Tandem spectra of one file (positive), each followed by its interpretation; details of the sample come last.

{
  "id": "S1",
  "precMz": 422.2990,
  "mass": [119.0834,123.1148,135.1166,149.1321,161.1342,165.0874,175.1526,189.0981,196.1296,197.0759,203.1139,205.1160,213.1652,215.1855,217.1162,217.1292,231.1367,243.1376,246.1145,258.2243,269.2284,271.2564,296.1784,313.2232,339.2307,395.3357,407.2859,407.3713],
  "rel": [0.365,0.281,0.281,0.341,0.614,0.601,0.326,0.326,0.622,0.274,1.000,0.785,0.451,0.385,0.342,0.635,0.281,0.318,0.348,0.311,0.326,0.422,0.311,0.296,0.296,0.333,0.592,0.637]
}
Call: Fragments with one fitting formula: 149.1321 C11H17+, 135.1166 C10H15+. Observed at 7.7 min.

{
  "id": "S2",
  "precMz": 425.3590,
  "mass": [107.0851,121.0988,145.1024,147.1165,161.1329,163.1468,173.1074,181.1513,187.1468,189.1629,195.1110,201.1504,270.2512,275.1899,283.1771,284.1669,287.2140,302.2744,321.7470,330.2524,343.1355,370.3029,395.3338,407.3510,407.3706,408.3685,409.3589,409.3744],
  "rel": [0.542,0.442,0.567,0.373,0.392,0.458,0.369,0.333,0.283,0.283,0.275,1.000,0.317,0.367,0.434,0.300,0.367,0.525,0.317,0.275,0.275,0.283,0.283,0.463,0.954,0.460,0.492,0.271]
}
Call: Fragments with one fitting formula: 161.1329 C12H17+, 147.1165 C11H15+, 107.0851 C8H11+. Observed at 7.8 min.

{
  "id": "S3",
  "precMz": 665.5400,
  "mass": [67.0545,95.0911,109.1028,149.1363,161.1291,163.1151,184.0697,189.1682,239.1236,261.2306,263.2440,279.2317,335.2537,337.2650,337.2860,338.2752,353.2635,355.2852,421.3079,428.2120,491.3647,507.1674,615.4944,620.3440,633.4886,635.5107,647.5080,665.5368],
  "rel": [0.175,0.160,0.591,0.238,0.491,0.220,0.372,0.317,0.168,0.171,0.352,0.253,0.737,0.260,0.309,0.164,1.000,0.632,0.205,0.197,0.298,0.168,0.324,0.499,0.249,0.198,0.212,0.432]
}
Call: Fragments with one fitting formula: 161.1291 C7H17N2O2+, 67.0545 C5H7+. Observed at 7.8 min.

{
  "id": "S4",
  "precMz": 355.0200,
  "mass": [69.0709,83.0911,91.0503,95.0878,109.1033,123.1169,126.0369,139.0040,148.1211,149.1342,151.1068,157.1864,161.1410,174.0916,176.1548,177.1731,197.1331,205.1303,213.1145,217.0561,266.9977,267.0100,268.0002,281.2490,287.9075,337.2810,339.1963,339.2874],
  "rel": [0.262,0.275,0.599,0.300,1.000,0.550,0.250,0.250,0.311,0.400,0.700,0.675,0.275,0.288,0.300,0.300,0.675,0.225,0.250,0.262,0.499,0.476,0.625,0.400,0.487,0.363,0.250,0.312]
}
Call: Fragments with one fitting formula: 123.1169 C9H15+. Observed at 7.8 min.

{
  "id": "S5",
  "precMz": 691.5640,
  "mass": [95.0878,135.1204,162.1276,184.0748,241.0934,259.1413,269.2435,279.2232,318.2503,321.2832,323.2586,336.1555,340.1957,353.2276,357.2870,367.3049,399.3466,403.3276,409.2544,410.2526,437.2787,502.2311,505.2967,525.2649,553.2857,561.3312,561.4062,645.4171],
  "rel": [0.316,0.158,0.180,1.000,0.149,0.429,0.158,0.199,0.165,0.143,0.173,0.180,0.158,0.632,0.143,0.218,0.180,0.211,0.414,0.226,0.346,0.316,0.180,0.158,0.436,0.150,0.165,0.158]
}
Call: Fragments with one fitting formula: 162.1276 C11H16N+. Observed at 7.8 min.

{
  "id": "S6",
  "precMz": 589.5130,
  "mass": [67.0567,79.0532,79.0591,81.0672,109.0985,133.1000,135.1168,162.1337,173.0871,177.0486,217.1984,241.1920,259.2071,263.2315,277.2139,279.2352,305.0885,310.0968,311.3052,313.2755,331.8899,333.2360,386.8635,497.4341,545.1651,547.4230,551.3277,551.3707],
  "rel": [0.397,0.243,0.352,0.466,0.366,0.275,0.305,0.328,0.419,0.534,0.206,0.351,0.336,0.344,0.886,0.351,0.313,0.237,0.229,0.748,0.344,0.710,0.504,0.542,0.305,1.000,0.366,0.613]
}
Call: Fragments with one fitting formula: 135.1168 C10H15+. Observed at 7.8 min.

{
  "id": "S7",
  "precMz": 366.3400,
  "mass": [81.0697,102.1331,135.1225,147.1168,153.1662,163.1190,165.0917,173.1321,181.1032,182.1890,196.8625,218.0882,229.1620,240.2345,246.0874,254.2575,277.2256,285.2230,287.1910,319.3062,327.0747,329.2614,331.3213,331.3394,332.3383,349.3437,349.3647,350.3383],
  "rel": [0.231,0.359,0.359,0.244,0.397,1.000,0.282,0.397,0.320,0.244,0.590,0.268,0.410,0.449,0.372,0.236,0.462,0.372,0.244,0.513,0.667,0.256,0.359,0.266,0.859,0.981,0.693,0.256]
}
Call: Fragments with one fitting formula: 165.0917 C10H13O2+, 147.1168 C11H15+, 81.0697 C6H9+. Observed at 7.8 min.

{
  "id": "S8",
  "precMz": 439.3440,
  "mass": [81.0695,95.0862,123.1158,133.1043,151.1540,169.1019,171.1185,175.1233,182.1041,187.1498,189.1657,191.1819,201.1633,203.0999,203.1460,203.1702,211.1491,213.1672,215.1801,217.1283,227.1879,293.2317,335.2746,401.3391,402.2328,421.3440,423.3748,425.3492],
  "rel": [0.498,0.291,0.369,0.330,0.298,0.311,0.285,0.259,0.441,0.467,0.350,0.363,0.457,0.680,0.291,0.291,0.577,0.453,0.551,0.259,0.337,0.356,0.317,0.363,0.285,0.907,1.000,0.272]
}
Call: Fragments with one fitting formula: 169.1019 C13H13+, 95.0862 C7H11+, 81.0695 C6H9+. Observed at 7.9 min.

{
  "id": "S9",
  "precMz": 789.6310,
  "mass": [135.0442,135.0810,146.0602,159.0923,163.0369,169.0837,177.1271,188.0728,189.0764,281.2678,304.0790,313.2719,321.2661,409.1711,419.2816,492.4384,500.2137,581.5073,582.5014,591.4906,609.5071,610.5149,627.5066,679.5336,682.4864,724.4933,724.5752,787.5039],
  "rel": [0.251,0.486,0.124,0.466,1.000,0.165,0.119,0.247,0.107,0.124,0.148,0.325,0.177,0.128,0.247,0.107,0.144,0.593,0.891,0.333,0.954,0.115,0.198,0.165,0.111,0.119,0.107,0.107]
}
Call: Fragments with one fitting formula: 159.0923 C10H11N2+, 135.0810 C9H11O+. Commonly read as 159.0923 (tryptophan immonium), though other structures fit. Observed at 7.9 min.

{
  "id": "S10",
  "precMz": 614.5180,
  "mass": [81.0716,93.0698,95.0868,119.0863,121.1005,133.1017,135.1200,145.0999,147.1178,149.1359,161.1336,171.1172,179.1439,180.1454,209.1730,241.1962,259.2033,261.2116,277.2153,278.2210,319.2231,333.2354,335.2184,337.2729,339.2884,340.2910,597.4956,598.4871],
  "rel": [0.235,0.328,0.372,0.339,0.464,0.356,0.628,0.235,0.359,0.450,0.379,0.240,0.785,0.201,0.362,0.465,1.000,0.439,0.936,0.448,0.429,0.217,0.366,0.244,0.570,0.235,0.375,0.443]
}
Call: Fragments with one fitting formula: 147.1178 C11H15+, 133.1017 C10H13+, 119.0863 C9H11+. Observed at 8.1 min.

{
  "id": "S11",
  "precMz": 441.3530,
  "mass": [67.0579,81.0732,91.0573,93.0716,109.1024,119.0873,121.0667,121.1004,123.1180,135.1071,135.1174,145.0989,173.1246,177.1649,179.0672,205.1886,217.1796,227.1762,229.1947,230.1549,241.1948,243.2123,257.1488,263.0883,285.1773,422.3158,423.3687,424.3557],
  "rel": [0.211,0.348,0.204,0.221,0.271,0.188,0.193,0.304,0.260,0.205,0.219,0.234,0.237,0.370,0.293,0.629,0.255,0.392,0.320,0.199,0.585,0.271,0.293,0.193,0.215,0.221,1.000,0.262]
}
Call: Fragments with one fitting formula: 135.1174 C10H15+. Observed at 8.1 min.

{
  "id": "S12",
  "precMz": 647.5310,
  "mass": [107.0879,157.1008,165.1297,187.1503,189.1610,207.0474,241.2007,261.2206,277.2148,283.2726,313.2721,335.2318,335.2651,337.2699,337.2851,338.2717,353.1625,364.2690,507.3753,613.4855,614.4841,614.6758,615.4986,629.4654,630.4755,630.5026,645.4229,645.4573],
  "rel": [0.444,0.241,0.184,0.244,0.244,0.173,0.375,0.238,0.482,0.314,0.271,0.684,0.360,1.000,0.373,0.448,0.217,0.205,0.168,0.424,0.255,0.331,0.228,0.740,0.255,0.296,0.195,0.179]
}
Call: Losses from the precursor: NH3 to 630.5026. Fragments with one fitting formula: 157.1008 C12H13+. Observed at 8.2 min.

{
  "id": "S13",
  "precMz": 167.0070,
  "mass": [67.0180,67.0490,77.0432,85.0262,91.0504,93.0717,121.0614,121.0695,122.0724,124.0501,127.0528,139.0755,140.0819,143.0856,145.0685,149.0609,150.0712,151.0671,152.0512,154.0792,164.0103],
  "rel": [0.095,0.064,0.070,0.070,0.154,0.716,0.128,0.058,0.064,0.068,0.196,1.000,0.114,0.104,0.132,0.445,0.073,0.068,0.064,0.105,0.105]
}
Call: Fragments with one fitting formula: 67.0180 C4H3O+. Observed at 8.2 min.

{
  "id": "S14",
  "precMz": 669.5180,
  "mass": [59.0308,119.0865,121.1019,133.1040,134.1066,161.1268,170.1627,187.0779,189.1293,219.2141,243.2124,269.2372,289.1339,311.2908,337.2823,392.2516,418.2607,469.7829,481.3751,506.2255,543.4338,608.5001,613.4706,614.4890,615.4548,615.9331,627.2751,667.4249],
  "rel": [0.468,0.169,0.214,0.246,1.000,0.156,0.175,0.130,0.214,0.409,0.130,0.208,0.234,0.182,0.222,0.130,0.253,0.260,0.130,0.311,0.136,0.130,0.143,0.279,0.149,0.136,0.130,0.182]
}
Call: Fragments with one fitting formula: 121.1019 C9H13+, 119.0865 C9H11+. Observed at 8.2 min.

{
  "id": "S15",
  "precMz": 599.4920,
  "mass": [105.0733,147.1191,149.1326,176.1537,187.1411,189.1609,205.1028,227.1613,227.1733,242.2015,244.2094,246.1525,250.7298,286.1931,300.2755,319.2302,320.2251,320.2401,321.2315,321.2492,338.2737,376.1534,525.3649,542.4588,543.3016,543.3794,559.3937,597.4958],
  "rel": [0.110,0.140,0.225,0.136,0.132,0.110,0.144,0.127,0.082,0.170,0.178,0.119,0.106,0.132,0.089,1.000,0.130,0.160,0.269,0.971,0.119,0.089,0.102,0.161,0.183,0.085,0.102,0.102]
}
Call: Fragments with one fitting formula: 149.1326 C11H17+. Observed at 8.3 min.

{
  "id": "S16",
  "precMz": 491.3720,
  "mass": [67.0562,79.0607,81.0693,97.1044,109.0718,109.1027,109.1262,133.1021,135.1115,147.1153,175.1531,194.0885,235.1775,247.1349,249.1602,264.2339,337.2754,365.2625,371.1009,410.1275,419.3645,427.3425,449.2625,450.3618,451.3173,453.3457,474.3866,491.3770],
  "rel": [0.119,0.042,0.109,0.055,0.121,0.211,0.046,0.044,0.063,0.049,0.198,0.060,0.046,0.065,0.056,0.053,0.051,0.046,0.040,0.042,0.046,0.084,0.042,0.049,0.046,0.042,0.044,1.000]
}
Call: Fragments with one fitting formula: 133.1021 C10H13+, 81.0693 C6H9+. Observed at 8.3 min.

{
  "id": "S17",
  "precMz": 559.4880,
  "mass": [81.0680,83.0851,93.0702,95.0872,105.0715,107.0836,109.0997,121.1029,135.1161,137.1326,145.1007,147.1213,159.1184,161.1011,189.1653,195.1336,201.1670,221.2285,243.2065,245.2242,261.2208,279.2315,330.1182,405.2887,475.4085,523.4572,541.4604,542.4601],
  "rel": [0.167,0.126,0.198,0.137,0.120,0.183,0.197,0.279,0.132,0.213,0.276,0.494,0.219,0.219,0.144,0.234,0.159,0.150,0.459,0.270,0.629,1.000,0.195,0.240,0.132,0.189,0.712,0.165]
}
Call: Losses from the precursor: NH3 to 542.4601. Fragments with one fitting formula: 137.1326 C10H17+, 93.0702 C7H9+, 83.0851 C6H11+. Observed at 8.3 min.

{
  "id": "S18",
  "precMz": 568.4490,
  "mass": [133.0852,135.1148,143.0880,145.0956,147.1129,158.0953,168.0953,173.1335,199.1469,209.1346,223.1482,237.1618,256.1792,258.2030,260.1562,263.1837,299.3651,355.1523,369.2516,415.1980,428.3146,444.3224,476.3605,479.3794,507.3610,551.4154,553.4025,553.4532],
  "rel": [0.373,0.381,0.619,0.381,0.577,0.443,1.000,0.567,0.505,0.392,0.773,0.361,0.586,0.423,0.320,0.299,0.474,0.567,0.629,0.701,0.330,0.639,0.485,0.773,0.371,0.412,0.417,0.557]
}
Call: Fragments with one fitting formula: 173.1335 C13H17+, 147.1129 C6H15N2O2+. Observed at 8.3 min.

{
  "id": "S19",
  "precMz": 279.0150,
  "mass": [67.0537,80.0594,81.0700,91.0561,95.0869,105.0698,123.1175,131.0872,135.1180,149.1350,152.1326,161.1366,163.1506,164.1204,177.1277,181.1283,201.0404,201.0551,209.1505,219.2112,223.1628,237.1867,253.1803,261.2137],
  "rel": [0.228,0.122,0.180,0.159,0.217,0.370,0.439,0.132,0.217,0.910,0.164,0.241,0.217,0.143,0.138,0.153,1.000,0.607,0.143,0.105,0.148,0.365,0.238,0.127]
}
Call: Fragments with one fitting formula: 81.0700 C6H9+, 67.0537 C5H7+. Observed at 8.4 min.

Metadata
Organism: Lecanicillium psalliotae
MS platform: Xevo TQ MS
Sample: strain: H35; medium: brown rice
Project: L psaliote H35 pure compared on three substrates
Keywords: Hyperparasite fungi
